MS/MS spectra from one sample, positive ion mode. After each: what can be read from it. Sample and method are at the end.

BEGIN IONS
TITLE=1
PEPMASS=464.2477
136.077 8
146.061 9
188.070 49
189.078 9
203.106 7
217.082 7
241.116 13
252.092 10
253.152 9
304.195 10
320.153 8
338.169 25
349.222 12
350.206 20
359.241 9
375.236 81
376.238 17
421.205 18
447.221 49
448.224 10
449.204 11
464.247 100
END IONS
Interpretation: Precursor loses NH3 to 447.221. Tentative composition C20H35N5NaO6+. Another ion of the same compound would help confirm this. RT = 1.9 min

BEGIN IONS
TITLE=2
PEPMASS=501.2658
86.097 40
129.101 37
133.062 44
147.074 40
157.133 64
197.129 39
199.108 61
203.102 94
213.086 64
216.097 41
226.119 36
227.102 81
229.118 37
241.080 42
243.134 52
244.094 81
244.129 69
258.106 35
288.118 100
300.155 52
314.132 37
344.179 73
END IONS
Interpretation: By mass alone: 86.097 C5H12N+. Often a marker: 86.097 (leucine or isoleucine immonium); isomers are possible. RT = 2.4 min

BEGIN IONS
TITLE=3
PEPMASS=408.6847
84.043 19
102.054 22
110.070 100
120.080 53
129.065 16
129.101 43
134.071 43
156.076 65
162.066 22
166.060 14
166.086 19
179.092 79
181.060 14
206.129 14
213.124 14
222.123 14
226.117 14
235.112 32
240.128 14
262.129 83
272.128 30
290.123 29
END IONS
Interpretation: By mass alone: 102.054 C4H8NO2+. RT = 2.4 min

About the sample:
Source given for the study: environmental samples
Acquired on: maXis
Preparation in this study: C18 reversed-phase UHPLC on a Bruker maXis Impact, positive polarity LC-MS/MS.
Sample: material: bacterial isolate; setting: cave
Study: Cave Bacteria Metabolic Profiling
Repository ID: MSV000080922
